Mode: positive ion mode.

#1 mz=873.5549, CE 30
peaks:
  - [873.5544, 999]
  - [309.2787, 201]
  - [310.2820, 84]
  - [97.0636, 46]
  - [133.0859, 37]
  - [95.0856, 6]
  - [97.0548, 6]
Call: Best ion formula, uncertain: C44H82NaO15+. This ion alone may not settle the call. Retention 5.7 min.
Assigned peaks: 133.0859 C6H13O3+; 309.2787 C20H37O2+; 873.5544 C44H82NaO15+ precursor

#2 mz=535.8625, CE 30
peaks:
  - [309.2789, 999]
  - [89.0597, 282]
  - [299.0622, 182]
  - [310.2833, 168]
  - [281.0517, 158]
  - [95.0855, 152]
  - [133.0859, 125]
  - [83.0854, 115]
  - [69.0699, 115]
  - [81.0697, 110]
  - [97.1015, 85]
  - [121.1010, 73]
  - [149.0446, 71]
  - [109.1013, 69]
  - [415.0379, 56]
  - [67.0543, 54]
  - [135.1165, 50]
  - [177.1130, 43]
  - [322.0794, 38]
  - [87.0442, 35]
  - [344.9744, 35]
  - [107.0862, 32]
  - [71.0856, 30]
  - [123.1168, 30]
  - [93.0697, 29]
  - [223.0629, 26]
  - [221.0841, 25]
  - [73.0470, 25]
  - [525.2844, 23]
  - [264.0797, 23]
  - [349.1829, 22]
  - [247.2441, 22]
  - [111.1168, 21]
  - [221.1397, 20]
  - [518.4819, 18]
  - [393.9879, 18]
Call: Small ions: 149.0446 C5H9O5+, 135.1165 C10H15+, 133.0859 C6H13O3+, 121.1010 C9H13+, 109.1013 C8H13+, 97.1015 C7H13+, 95.0855 C7H11+, 89.0597 C4H9O2+, 83.0854 C6H11+, 81.0697 C6H9+, 69.0699 C5H9+, 67.0543 C5H7+. No confident formula. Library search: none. Retention 5.7 min.

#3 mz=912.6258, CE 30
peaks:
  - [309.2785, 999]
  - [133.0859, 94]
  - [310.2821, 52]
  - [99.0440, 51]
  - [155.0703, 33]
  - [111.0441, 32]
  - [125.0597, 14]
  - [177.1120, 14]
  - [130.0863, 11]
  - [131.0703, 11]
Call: Ion C46H90NO16+, likely [M+NH4]+ of C46H86O16; structure open. Retention 5.7 min.
Assigned peaks: 99.0440 C5H7O2+; 133.0859 C6H13O3+; 309.2785 C20H37O2+
Ranked candidates for C46H86O16 [M+NH4]+: CCCCCCCCC=CCCCCCCCC(=O)OCCOCCOCCOCCOCCOCCOCCOCCOCCOCCOCCOC(=O)CCCCC(=O)O (in silico) (0.16); not listed (0.84)

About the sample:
Organism: Lacticaseibacillus casei
Instrument: Thermo Orbitrap Exploris 120
Sample metadata: treatment: hydrogen peroxide oxidative stress; time: 2 hours; material: bacterial cells; medium: MRS; method: positive ion mode, reversed phase; genotype: evolved strain; dose: 1.5 mM
Project: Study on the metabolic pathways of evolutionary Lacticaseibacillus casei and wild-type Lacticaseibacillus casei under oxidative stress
